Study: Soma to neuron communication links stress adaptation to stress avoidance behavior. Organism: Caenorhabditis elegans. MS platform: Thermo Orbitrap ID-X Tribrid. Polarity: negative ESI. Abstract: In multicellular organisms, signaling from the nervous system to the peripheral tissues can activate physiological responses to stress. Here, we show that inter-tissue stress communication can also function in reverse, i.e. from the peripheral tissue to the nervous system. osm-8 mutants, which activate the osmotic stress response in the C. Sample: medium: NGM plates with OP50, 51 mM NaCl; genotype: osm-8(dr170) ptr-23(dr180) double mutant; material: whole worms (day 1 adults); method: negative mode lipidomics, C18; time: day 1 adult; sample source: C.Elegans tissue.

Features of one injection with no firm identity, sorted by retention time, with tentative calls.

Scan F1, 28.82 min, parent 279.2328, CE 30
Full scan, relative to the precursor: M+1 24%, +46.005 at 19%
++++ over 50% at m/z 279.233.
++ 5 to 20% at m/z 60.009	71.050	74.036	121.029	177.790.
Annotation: Best ion formula, uncertain: C18H31O2-.

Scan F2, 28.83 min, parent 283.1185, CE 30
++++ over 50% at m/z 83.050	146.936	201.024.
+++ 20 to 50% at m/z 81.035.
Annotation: Best ion formula, uncertain: C14H19O6-. The spectrum may be mixed.

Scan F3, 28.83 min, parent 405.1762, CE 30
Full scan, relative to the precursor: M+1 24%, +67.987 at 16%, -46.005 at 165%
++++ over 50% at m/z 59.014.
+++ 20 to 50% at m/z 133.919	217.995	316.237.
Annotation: Best ion formula, uncertain: C18H29O10-. Confidence 0.85.
Annotated peaks: 59.014: C2H3O2-

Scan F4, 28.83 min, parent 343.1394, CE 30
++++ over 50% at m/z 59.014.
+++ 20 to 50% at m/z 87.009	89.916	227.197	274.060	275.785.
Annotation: Best ion formula, uncertain: C16H23O8-. This scan alone may not settle the call. Confidence 0.86. The spectrum may be mixed.
Annotated peaks: 59.014: C2H3O2-; 87.009: C3H3O3-

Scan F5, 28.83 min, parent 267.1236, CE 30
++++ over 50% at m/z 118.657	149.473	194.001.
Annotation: Best ion formula, uncertain: C14H19O5-. This scan alone may not settle the call. The spectrum may be mixed.

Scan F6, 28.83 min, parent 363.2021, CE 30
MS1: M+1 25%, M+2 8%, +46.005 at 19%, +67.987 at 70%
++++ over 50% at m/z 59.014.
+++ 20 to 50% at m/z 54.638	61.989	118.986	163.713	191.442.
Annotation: Best ion formula, uncertain: C17H31O8-. Some main peaks are unassigned, so the spectrum may be mixed.

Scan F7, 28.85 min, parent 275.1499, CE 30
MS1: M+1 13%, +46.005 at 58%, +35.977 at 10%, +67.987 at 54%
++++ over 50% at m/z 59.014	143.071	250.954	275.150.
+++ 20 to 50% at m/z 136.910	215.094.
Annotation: Best ion formula, uncertain: C13H23O6-.

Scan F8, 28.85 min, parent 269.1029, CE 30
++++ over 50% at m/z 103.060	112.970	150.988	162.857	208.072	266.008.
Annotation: Best ion formula, uncertain: C13H17O6-. This scan alone may not settle the call. The spectrum may be mixed.

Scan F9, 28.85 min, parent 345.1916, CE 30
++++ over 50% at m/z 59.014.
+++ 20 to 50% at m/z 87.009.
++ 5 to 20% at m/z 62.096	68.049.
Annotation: Best ion formula, uncertain: C17H29O7-. Confidence 0.78. The spectrum may be mixed.
Annotated peaks: 59.014: C2H3O2-; 87.009: C3H3O3-

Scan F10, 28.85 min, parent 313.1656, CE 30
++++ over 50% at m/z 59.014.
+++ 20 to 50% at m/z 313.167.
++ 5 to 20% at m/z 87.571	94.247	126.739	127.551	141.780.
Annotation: The ion is C16H25O6-. This scan alone may not settle the call. Confidence 0.95. The spectrum may be mixed.
Annotated peaks: 59.014: C2H3O2-; 313.167: precursor

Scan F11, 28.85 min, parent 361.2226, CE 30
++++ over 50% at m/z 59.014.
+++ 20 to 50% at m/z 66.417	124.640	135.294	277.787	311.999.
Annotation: Best ion formula, uncertain: C18H33O7-. Some main peaks are unassigned, so the spectrum may be mixed. The spectrum may be mixed.

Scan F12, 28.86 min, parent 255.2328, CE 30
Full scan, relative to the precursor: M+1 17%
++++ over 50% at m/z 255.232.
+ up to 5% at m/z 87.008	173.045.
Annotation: Best ion formula, uncertain: C16H31O2-. This scan alone may not settle the call.

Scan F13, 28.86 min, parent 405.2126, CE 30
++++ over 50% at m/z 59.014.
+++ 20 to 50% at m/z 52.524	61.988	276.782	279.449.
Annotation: Best ion formula, uncertain: C19H33O9-. Confidence 0.80. The spectrum may be mixed.
Annotated peaks: 59.014: C2H3O2-

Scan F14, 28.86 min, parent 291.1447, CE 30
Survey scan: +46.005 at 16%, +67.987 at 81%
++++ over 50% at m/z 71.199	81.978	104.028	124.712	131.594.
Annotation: The ion is C13H23O7-. Another ion of the same compound would help confirm this. Some main peaks are unassigned, so the spectrum may be mixed.

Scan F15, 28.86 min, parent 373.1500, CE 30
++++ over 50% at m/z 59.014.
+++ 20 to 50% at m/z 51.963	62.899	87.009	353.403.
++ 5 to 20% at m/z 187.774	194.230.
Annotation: Best ion formula, uncertain: C17H25O9-. Confidence 0.59. The spectrum may be mixed.
Annotated peaks: 59.014: C2H3O2-; 87.009: C3H3O3-

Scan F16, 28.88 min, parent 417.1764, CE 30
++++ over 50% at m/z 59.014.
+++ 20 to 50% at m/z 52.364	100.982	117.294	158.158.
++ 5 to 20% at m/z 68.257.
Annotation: Best ion formula, uncertain: C19H29O10-. Some main peaks are unassigned, so the spectrum may be mixed. The spectrum may be mixed.

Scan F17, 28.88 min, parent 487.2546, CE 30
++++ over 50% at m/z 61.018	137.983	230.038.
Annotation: Best ion formula, uncertain: C24H39O10-. This scan alone may not settle the call. Some main peaks are unassigned, so the spectrum may be mixed. The spectrum may be mixed.

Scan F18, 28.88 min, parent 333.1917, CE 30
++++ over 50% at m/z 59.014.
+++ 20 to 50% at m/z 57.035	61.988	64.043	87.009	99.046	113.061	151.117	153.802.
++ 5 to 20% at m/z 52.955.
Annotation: Best ion formula, uncertain: C16H29O7-. This scan alone may not settle the call. Confidence 0.88. The spectrum may be mixed.
Annotated peaks: 57.035: C3H5O-; 59.014: C2H3O2-; 87.009: C3H3O3-; 99.046: C5H7O2-; 113.061: C6H9O2-

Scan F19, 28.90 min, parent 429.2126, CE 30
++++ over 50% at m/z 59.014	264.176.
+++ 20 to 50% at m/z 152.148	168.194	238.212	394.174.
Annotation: Best ion formula, uncertain: C21H33O9-. This scan alone may not settle the call. Some main peaks are unassigned, so the spectrum may be mixed. The spectrum may be mixed.

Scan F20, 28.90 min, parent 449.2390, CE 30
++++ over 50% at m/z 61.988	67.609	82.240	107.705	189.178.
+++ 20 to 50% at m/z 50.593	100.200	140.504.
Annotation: Best ion formula, uncertain: C21H37O10-. Another ion of the same compound would help confirm this. Some main peaks are unassigned, so the spectrum may be mixed. The spectrum may be mixed.

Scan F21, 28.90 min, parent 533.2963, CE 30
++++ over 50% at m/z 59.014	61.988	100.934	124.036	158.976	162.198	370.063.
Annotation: Best ion formula, uncertain: C26H45O11-. Another ion of the same compound would help confirm this. Some main peaks are unassigned, so the spectrum may be mixed. The spectrum may be mixed.

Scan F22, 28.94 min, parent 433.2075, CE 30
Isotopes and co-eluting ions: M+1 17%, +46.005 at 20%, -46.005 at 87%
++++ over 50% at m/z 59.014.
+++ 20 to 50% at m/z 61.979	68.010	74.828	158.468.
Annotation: Best ion formula, uncertain: C20H33O10-. Confidence 0.85.
Annotated peaks: 59.014: C2H3O2-

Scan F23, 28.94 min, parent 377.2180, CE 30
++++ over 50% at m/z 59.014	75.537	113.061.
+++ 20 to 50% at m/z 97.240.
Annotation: The ion is C18H33O8-. Confidence 0.96. The spectrum may be mixed.
Annotated peaks: 59.014: C2H3O2-; 113.061: C6H9O2-

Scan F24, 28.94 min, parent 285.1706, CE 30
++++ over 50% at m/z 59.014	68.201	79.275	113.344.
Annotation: Best ion formula, uncertain: C15H25O5-. This scan alone may not settle the call. The spectrum may be mixed.

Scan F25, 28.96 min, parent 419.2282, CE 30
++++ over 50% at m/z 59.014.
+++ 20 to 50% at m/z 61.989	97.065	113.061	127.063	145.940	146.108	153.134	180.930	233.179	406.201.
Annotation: Best ion formula, uncertain: C20H35O9-. Another ion of the same compound would help confirm this. Some main peaks are unassigned, so the spectrum may be mixed. The spectrum may be mixed.

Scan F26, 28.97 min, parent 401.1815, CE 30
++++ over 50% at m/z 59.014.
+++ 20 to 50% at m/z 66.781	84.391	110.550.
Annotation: The ion is C19H29O9-. This scan alone may not settle the call. Confidence 0.96. The spectrum may be mixed.
Annotated peaks: 59.014: C2H3O2-

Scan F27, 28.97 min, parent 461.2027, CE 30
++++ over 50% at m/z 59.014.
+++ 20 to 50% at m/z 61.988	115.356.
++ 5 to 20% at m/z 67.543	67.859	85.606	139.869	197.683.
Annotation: The ion is C21H33O11-. This scan alone may not settle the call. Some main peaks are unassigned, so the spectrum may be mixed. The spectrum may be mixed.

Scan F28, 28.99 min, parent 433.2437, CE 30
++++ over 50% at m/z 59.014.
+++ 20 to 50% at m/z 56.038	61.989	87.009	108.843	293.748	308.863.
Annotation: Best ion formula, uncertain: C21H37O9-. This scan alone may not settle the call. Some main peaks are unassigned, so the spectrum may be mixed. The spectrum may be mixed.

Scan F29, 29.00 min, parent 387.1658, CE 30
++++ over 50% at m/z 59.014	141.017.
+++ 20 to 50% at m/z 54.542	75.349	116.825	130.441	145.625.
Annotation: The ion is C18H27O9-. This scan alone may not settle the call. Some main peaks are unassigned, so the spectrum may be mixed. The spectrum may be mixed.
